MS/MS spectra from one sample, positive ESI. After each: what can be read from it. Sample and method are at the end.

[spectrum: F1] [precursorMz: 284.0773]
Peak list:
[84.0452, 16] (C4H6NO+)|[106.0687, 13]|[109.0293, 27] (C6H5O2+ (C6H9NO5 lost))|[111.0466, 6]|[112.0745, 6]|[113.0247, 6] (C5H5O3+ (C7H9NO4 lost))|
[114.0550, 6] (C5H8NO2+ (C7H6O5 lost))|[115.0556, 6] (C9H7+ (C3H7NO7 lost))|[120.0442, 9] (C7H6NO+ (C5H8O6 lost))|[121.0288, 11] (C7H5O2+ (C5H9NO5 lost))|[121.0644, 7] (C8H9O+ (C4H5NO6 lost))|[124.0423, 24]|
[124.0889, 7]|[127.0376, 13]|[130.0535, 10]|[132.0845, 11]|[135.0459, 11]|[136.0616, 33] (C4H10NO4+ (C8H4O3 lost))|
[137.0467, 47] (C7H7NO2+•)|[139.0398, 13] (C7H7O3+ (C5H7NO4 lost))|[143.0519, 10]|[148.0574, 6]|[149.0841, 7]|[150.0794, 45]|
[151.0666, 12]|[152.0587, 15]|[155.0343, 100] (C7H7O4+ (C5H7NO3 lost))|[159.0759, 7]|[164.0748, 7]|[167.0561, 9]|
[170.0539, 7]|[171.0447, 14] (C11H7O2+ (CH7NO5 lost))|[180.0675, 7]|[201.0558, 42]|[251.0759, 6]|[252.0889, 6]
Annotation: Tentative composition C12H14NO7+. Retention 30 s.

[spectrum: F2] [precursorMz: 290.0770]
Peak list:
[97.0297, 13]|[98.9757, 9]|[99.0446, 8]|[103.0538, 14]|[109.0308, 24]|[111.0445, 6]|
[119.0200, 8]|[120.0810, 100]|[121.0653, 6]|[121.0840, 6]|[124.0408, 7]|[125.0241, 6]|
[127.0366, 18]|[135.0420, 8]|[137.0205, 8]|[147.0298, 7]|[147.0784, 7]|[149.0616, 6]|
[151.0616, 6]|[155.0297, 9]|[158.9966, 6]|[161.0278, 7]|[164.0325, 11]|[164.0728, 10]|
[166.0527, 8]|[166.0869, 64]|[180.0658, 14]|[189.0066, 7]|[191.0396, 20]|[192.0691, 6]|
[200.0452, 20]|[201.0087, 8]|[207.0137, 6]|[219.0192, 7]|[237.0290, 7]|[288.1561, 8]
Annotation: Small ions: 125.0241 C6H5O3+, 121.0653 C8H9O+, 120.0810 C8H10N+, 111.0445 C6H7O2+, 99.0446 C5H7O2+. Retention 34 s.

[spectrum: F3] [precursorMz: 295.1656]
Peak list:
[84.0810, 44] (C5H10N+)|[116.0725, 7]|[117.0568, 5]|[120.0811, 23] (C8H10N+ (C7H13NO4 lost))|[121.0657, 38] (C8H9O+ (C7H14N2O3 lost))|[127.0398, 6] (C6H7O3+ (C9H16N2O lost))|
[128.0729, 6]|[130.0694, 8]|[130.0864, 21] (C6H12NO2+ (C9H11NO2 lost))|[133.0519, 6]|[135.0872, 6]|[136.0472, 5]|
[145.0526, 6]|[147.0716, 7]|[148.0761, 36] (C9H10NO+ (C6H13NO3 lost))|[149.0606, 16] (C9H9O2+ (C6H14N2O2 lost))|[149.0825, 5]|[150.0938, 7]|
[155.0307, 5]|[158.0610, 9] (C10H8NO+ (C5H15NO3 lost))|[162.0839, 8]|[164.1081, 5] (C10H14NO+ (C5H9NO3 lost))|[165.0802, 8]|[166.0851, 13]|
[186.0943, 6]|[188.0719, 7]|[204.1403, 13]|[212.1314, 5]|[214.1232, 31] (C14H16NO+ (CH7NO3 lost))|[230.1395, 10] (C11H20NO4+ (C4H3N lost))|
[232.1332, 100] (C14H18NO2+ (CH5NO2 lost))|[233.1370, 21]|[250.1473, 8]|[262.1089, 5]|[277.1559, 6] (C15H21N2O3+ (H2O lost))|[295.1676, 10] (precursor)
Annotation: Tentative composition C15H23N2O4+. Retention 35 s.

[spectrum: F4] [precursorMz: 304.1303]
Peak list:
[82.0544, 6]|[95.0615, 13] (C5H7N2+)|[107.0506, 6] (C7H7O+ (C8H11N3O3 lost))|[109.0280, 8] (C6H5O2+ (C9H13N3O2 lost))|[109.0630, 21] (C5H7N3+•)|[117.0583, 6]|
[121.0648, 42] (C8H9O+ (C7H9N3O3 lost))|[122.0688, 8]|[125.0225, 6]|[127.0422, 8]|[135.0452, 14] (C8H7O2+ (C7H11N3O2 lost))|[137.0585, 8]|
[145.0500, 10] (C6H9O4+ (C9H9N3 lost))|[146.0588, 6]|[148.0776, 27]|[149.0601, 11] (C9H9O2+ (C6H9N3O2 lost))|[159.0675, 6]|[160.0748, 23]|
[165.0797, 12] (C9H11NO2+•)|[190.1345, 6] (C11H16N3+ (C4H2O4 lost))|[198.0850, 6]|[201.1024, 74] (C12H13N2O+ (C3H5NO3 lost))|[202.1064, 17]|[209.0925, 8] (C10H13N2O3+ (C5H5NO lost))|
[213.1026, 12] (C13H13N2O+ (C2H5NO3 lost))|[224.0823, 5] (C13H10N3O+ (C2H8O3 lost))|[225.0908, 8]|[229.1012, 5]|[240.1130, 44]|[241.1212, 5]|
[242.1299, 9] (C14H16N3O+ (CH2O3 lost))|[258.1243, 100] (C14H16N3O2+ (CH2O2 lost))|[259.1264, 20]|[270.0443, 6]|[288.0502, 13]|[304.1278, 7] (precursor)
Annotation: Ion C15H18N3O4+, likely [M+H]+ of C15H17N3O4; structure open. Retention 35 s.
Possible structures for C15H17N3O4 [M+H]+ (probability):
- COc1ccc(CC(=O)NC(Cc2cnc[nH]2)C(=O)O)cc1 (17%)
- something else (83%)

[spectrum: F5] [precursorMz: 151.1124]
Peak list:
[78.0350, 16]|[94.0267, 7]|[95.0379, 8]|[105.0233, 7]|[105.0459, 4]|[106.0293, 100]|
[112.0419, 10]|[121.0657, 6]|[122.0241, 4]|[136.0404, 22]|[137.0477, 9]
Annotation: Tentative composition C10H15O+. Some main peaks are unassigned, so the spectrum may be mixed. Retention 38 s.

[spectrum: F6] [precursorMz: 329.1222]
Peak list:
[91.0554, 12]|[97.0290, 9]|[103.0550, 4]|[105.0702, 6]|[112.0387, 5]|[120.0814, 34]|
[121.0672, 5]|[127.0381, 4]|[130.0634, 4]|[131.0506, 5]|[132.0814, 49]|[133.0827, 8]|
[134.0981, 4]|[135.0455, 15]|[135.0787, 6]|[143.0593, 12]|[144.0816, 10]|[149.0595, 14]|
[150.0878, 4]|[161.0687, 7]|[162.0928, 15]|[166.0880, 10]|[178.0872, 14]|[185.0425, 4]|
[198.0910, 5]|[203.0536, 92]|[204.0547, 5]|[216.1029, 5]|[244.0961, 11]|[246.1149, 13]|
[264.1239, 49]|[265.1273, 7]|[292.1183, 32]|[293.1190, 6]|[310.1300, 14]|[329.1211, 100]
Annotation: Precursor loses C6H12O6 to 149.0595. Small ions: 144.0816 C10H10N+, 132.0814 C9H10N+, 120.0814 C8H10N+, 105.0702 C8H9+, 97.0290 C5H5O2+. Retention 41 s.

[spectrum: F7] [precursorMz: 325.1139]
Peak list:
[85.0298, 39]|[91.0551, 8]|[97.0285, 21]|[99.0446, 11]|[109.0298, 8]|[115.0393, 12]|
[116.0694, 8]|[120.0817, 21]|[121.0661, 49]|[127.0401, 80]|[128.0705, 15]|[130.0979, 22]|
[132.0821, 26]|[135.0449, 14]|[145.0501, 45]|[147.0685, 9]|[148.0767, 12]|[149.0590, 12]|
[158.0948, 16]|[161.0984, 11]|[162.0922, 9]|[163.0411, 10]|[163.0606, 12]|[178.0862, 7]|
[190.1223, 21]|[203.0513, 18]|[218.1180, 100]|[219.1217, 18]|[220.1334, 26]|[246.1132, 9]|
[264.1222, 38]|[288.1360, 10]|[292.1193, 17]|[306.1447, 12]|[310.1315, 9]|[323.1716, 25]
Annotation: Precursor loses C6H10O5 to 163.0606, C6H12O6 to 145.0501. Small ions: 145.0501 C6H9O4+, 130.0979 C5H12N3O+, 127.0401 C6H7O3+, 120.0817 C8H10N+, 115.0393 C5H7O3+, 99.0446 C5H7O2+, 97.0285 C5H5O2+, 91.0551 C7H7+. Retention 41 s.

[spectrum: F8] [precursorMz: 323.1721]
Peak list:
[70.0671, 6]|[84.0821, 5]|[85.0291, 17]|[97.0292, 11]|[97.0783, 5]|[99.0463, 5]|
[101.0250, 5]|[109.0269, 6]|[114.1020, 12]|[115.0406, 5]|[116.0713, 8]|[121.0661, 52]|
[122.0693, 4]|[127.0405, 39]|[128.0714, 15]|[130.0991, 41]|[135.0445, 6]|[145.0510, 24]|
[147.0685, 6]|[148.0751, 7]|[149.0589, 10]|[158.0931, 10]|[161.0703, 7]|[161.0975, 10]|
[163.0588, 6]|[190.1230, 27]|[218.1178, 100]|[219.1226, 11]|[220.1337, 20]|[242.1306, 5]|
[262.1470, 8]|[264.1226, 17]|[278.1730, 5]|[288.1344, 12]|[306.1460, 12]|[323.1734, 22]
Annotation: Precursor loses NH3 to 306.1460, H2O + NH3 to 288.1344. Small ions: 158.0931 C6H12N3O2+, 128.0714 C6H10NO2+, 116.0713 C5H10NO2+, 97.0292 C5H5O2+, 85.0291 C4H5O2+. Retention 42 s.

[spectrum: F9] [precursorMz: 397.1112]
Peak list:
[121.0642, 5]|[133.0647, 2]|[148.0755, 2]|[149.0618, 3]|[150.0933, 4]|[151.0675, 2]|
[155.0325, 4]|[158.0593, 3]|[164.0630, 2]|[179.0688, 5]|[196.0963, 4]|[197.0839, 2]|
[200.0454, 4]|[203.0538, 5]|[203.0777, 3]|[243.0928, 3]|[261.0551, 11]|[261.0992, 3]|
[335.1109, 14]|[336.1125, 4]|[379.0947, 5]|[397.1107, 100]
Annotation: Ion formula C16H22NaO10+; adduct and structure open. This scan alone may not settle the call. Retention 49 s.

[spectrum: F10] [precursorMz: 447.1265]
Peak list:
[136.0530, 4]|[150.0674, 7]|[151.0754, 11] (C9H11O2+)|[173.0577, 43] (C9H10NaO2+)|[174.0607, 5]|[179.0548, 11]|
[181.0510, 4] (C9H9O4+)|[188.0607, 34]|[191.0687, 4]|[197.0652, 18]|[207.0331, 8]|[210.0548, 4]|
[219.0598, 3]|[225.0439, 13]|[235.0580, 100] (C10H12NaO5+)|[236.0620, 11]
Annotation: Tentative composition C20H24NaO10+. Retention 51 s.

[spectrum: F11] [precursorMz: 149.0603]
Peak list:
[77.0401, 4]|[78.0477, 17] (C6H6+•)|[91.0548, 16] (C7H7+ (C2H2O2 lost))|[95.0500, 7] (C6H7O+ (C3H2O lost))|[105.0454, 15]|[106.0421, 7]|
[121.0652, 100] (C8H9O+ (CO lost))|[122.0683, 9]
Annotation: Tentative composition C9H9O2+. Retention 52 s.

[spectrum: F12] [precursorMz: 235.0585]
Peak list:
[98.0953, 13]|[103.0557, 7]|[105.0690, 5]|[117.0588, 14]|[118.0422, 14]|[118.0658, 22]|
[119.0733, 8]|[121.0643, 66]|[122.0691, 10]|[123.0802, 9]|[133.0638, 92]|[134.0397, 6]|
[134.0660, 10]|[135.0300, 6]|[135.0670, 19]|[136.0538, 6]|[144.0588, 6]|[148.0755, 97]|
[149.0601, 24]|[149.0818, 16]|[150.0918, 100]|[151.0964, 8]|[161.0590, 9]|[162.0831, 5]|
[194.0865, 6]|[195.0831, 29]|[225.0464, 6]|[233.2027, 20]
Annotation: Small ions: 135.0670 C6H7N4+. Retention 52 s.

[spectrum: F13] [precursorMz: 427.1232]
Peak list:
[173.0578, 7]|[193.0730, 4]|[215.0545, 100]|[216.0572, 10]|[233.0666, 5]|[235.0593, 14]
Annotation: Ranked ion formulas (unconfirmed): C18H20N4NaO7+ (97% of fragment height). Retention 56 s.

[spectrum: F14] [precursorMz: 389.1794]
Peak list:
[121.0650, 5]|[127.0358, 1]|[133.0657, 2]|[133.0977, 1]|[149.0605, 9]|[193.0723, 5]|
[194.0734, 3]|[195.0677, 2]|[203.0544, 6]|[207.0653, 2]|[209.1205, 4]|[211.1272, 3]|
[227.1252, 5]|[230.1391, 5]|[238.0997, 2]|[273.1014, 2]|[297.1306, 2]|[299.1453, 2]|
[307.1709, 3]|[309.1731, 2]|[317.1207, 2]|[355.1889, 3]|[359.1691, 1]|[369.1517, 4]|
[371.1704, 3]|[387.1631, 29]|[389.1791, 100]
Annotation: Small ions: 133.0977 C5H13N2O2+, 121.0650 C8H9O+. Retention 58 s.

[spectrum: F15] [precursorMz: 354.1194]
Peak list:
[132.0431, 22]|[146.0601, 100] (C9H8NO+)|[147.0601, 10]|[174.0572, 6]|[188.0676, 7]
Annotation: [M+H]+ of C16H19NO8; a weak lead is 2-oxindole-3-acetyl-glucose, O=C(CC1C(=O)Nc2ccccc21)OC1OC(CO)C(O)C(O)C1O or something close to it. Retention 61 s.
Possible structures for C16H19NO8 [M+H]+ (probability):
- 2-oxindole-3-acetyl-glucose, O=C(CC1C(=O)Nc2ccccc21)OC1OC(CO)C(O)C(O)C1O (55%)
- O=C1Nc2ccccc2C1CC(=O)C1(O)C(O)OC(CO)C(O)C1O (4%)
- something else (41%)

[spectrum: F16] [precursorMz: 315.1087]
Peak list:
[79.0561, 6]|[85.0291, 71] (C4H5O2+)|[95.0483, 4]|[97.0290, 21] (C5H5O2+)|[99.0419, 6]|[105.0378, 8]|
[107.0497, 22] (C7H7O+)|[109.0286, 13] (C6H5O2+)|[115.0379, 6]|[127.0399, 48] (C6H7O3+ (C8H12O5 lost))|[135.0442, 100] (C8H7O2+ (C6H12O6 lost))|[136.0482, 7]|
[145.0493, 41] (C6H9O4+ (C8H10O4 lost))|[149.0572, 11]|[163.0596, 6]
Annotation: [M+H]+ of C14H18O8; a weak lead is Mandelic acid O-Glucopyranoside, O=C(O)C(OC1OC(CO)C(O)C(O)C1O)c1ccccc1 or something close to it. Retention 62 s.
Possible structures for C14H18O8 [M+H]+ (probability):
- Mandelic acid O-Glucopyranoside, O=C(O)C(OC1OC(CO)C(O)C(O)C1O)c1ccccc1 (52%)
- O=C(O)c1ccccc1COC1OC(CO)C(O)C(O)C1O (4%)
- something else (44%)

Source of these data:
Source given for the study: food metagenome
Instrument: maXis
Preparation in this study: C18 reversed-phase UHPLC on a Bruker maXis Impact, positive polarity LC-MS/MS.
Setting: food
Material: corsican honey
Method: maXis Impact C18 RP-UHPLC positive mode
Project: GFOP CMI workshop test data
